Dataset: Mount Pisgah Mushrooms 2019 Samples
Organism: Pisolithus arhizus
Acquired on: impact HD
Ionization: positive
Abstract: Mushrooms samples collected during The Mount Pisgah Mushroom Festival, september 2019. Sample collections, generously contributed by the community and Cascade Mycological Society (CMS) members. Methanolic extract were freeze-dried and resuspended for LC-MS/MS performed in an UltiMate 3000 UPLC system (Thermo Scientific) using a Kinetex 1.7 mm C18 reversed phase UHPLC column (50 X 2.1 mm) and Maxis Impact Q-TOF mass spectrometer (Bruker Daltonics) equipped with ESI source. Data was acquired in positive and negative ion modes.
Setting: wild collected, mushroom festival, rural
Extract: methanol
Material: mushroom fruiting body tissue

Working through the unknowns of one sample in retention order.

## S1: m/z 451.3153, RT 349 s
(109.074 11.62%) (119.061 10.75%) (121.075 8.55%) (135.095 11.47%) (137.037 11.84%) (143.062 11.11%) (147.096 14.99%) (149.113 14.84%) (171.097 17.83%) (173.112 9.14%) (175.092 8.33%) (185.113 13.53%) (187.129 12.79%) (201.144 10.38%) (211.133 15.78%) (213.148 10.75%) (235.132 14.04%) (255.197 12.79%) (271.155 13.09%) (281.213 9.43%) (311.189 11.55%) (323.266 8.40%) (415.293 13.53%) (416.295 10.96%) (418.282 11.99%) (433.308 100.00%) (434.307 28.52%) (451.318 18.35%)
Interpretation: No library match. No formula scored well. Neutral losses: 2 H2O to 415.293. Fragments with one fitting formula: 121.075 C7H9N2+, 119.061 C7H7N2+.

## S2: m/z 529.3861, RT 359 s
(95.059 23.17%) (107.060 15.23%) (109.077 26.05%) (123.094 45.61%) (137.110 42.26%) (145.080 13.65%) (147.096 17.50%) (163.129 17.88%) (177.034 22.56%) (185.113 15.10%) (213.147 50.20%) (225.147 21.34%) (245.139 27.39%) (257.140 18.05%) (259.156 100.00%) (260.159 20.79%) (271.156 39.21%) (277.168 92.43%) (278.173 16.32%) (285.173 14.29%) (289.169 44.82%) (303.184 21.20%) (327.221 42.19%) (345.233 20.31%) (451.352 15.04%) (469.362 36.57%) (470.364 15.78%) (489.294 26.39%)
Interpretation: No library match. No formula scored well. Neutral losses: C2H4O2 to 469.362. Fragments with one fitting formula: 107.060 C6H7N2+.

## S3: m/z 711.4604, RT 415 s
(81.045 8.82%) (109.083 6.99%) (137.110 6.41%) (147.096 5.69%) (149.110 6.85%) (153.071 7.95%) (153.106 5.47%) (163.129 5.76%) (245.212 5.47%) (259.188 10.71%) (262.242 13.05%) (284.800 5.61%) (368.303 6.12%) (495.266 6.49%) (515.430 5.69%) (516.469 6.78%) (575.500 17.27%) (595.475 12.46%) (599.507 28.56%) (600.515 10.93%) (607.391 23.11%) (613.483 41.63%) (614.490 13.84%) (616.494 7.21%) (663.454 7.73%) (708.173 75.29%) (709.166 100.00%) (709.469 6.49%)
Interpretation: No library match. No formula scored well. Neutral losses: H3PO4 to 613.483. Fragments with one fitting formula: 153.071 C12H9+, 81.045 C4H5N2+.

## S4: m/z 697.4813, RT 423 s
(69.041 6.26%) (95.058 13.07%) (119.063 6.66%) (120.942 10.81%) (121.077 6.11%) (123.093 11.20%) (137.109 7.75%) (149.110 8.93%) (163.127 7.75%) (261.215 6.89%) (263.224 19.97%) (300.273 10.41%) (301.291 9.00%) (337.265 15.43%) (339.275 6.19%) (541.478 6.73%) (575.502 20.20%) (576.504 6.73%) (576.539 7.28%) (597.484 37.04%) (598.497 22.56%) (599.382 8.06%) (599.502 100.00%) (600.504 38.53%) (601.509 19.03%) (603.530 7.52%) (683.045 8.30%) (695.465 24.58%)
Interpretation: Ion C39H70O8P+, likely [M+H]+ of C39H69O8P; structure open.

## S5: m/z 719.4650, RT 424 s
(79.026 6.52%) (81.043 18.63%) (95.059 10.36%) (109.077 13.37%) (120.941 12.03%) (133.076 6.52%) (137.109 6.93%) (239.221 5.93%) (263.227 7.02%) (282.262 7.77%) (337.262 5.51%) (439.218 9.19%) (458.232 5.85%) (575.502 93.41%) (576.501 38.26%) (577.501 6.60%) (578.518 11.28%) (599.504 64.40%)(C37H68NaO4+ (loss of C2HO4P)) (600.499 29.74%) (601.517 30.32%) (621.487 100.00%)(C39H66NaO4+ (loss of H3PO4)) (622.492 36.18%) (623.499 12.37%)(C39H68NaO4+ (loss of HO4P)) (624.505 5.51%) (635.057 7.86%) (671.507 5.60%) (717.450 27.39%) (719.465 35.25%)(C39H69NaO8P+ (precursor))
Interpretation: Ion C39H69NaO8P+, likely [M+Na]+ of C39H69O8P; structure open. Class: Glycerophospholipids. A better scan would help confirm this. Confidence 0.83.

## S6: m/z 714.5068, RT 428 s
(67.025 4.56%) (81.043 8.72%) (95.059 4.34%) (109.077 11.05%) (120.941 3.80%) (121.078 3.27%) (123.093 4.61%) (135.094 4.88%) (149.112 3.18%) (154.992 5.06%) (179.124 5.59%) (203.166 3.18%) (221.097 3.22%) (245.222 3.13%) (263.223 17.14%)(C14H31O4+) (277.204 7.34%) (337.264 6.93%) (351.252 3.63%) (461.209 4.39%) (575.498 34.23%) (576.506 15.34%) (599.501 100.00%) (600.507 29.22%) (601.513 12.79%) (602.520 4.34%) (613.483 8.19%) (614.507 4.88%) (621.487 9.89%)(C34H70O7P+ (loss of C5H3NO))
Interpretation: Tentative composition C39H73NO8P+. Confidence 0.78.

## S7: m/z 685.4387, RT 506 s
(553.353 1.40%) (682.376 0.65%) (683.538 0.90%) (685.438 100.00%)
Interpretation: Ion formula C42H63NaO4P+; adduct and structure open. Another ion of the same compound would help confirm this.

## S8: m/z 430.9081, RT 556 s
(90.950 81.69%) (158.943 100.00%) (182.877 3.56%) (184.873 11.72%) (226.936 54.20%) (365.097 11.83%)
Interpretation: Reads as inorganic or metal-containing ion. Confidence 0.80.

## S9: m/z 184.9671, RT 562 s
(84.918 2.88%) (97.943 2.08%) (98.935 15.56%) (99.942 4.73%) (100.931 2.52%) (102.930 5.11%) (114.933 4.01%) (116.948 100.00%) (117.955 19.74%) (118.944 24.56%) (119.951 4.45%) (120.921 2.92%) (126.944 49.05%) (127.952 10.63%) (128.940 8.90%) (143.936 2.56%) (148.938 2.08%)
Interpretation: Reads as inorganic or metal-containing ion. Confidence 0.80.

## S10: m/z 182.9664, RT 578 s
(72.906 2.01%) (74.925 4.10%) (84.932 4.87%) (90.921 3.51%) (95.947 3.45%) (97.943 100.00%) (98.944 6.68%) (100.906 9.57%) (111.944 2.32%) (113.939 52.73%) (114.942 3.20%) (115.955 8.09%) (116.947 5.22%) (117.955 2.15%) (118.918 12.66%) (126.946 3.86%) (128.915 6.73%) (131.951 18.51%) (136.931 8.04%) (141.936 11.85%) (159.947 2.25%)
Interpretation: Reads as inorganic or metal-containing ion. Confidence 0.80.

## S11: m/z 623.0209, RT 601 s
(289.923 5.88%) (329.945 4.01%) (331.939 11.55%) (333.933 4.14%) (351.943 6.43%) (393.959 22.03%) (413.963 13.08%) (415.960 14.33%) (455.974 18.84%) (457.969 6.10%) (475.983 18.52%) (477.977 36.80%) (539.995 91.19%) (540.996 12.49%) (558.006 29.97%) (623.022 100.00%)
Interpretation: Reads as inorganic or metal-containing ion. Confidence 0.80.
